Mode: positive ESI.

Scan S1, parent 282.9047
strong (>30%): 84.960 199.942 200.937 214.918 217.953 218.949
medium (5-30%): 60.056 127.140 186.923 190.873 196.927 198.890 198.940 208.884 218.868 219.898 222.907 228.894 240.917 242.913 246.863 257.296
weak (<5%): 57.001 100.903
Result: Likely inorganic or metal-containing ion. (p = 0.80). It comes off at 1.0 min.

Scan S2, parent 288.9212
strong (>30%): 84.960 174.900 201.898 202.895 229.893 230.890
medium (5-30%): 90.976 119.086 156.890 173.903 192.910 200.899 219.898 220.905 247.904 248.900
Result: Likely inorganic or metal-containing ion. (p = 0.80). It comes off at 1.0 min.

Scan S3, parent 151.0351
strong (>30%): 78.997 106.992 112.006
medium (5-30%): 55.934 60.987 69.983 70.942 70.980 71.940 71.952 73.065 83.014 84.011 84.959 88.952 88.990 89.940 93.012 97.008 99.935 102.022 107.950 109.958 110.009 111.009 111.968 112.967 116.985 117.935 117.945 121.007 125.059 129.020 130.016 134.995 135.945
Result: No annotation. It comes off at 1.0 min.

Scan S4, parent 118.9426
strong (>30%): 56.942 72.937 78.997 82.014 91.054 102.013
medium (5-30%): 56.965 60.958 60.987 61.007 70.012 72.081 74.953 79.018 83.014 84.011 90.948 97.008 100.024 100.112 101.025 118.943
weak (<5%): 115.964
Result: Mass differences fit CO to 90.948, CO2 to 74.953, CH2O2 to 72.937. It comes off at 1.0 min.

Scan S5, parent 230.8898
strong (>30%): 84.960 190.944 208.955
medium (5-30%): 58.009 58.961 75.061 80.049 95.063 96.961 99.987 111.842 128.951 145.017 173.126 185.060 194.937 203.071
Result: Likely inorganic or metal-containing ion. (p = 0.80). It comes off at 1.0 min.

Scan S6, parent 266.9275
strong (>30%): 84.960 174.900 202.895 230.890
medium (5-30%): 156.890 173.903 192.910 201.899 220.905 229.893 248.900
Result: Likely inorganic or metal-containing ion. (p = 0.80). It comes off at 1.1 min.

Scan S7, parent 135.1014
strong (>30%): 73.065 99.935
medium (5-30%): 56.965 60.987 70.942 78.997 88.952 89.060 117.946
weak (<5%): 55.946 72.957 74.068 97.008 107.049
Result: Mass differences fit C2H6O to 89.060. [M+H]+ of C6H14O3, probably 2-(2-Ethoxyethoxy)ethanol, CCOCCOCCO. Likely class: Organooxygen compounds. (p = 0.76). It comes off at 1.1 min.
Ranked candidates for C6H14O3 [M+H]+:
2-(2-Ethoxyethoxy)ethanol, CCOCCOCCO: 0.76
other: 0.24

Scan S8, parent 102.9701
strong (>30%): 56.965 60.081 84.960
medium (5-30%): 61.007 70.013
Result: Mass differences fit H2O to 84.960, CH2O2 to 56.965. It comes off at 1.1 min.

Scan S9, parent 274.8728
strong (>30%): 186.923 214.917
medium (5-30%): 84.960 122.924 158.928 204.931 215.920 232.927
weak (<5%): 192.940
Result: Likely inorganic or metal-containing ion. (p = 0.80). It comes off at 1.1 min.

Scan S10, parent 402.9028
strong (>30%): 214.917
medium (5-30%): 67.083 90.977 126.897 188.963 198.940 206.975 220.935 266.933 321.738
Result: Likely inorganic or metal-containing ion. (p = 0.80). It comes off at 1.1 min.

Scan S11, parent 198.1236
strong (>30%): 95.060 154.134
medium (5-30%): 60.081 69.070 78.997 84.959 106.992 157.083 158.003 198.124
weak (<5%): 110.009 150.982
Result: Mass differences fit CO2 to 154.134. Tentatively Hercynine, C[N+](C)(C)C(Cc1cnc[nH]1)C(=O)[O-] (C9H15N3O2, [M+H]+). Likely class: Carboxylic acids and derivatives. This scan alone may not settle the call. (p = 0.65). It comes off at 1.1 min.
Ranked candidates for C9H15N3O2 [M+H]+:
Hercynine, C[N+](C)(C)C(Cc1cnc[nH]1)C(=O)[O-]: 0.65
other: 0.35

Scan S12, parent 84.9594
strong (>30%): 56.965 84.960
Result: Likely inorganic or metal-containing ion. (p = 0.80). It comes off at 1.1 min.

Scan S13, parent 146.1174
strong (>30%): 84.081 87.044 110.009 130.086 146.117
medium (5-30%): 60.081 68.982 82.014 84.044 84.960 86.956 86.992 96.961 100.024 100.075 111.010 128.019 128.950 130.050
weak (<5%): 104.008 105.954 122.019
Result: Mass differences fit C3H9N to 87.044. Best ion formula, uncertain: C7H16NO2+. (p = 0.78). It comes off at 1.1 min.

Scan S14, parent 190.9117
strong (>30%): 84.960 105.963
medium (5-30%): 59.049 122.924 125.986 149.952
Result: Likely inorganic or metal-containing ion. (p = 0.80). It comes off at 1.1 min.

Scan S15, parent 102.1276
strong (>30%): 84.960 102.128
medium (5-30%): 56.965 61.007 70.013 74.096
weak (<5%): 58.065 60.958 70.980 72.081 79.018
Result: Mass differences fit C2H4 to 74.096. The ion is C6H16N+. It comes off at 1.1 min.

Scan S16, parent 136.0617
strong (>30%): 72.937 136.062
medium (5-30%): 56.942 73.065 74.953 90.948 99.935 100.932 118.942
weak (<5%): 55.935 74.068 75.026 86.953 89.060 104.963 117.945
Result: Best ion formula, uncertain: C5H6N5+. Some main peaks are unassigned, so the spectrum may be mixed. It comes off at 1.2 min.

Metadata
Listed for the study as a whole: Aspergillaceae sp., Meruliaceae sp.
Instrument: Q Exactive Plus
Preparation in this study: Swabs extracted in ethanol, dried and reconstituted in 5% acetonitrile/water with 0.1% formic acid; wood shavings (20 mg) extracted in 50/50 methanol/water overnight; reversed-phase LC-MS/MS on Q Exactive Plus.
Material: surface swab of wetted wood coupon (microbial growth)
Method: reverse phase LC-MS/MS, Q Exactive Plus
Extract: ethanol swab extract
Title: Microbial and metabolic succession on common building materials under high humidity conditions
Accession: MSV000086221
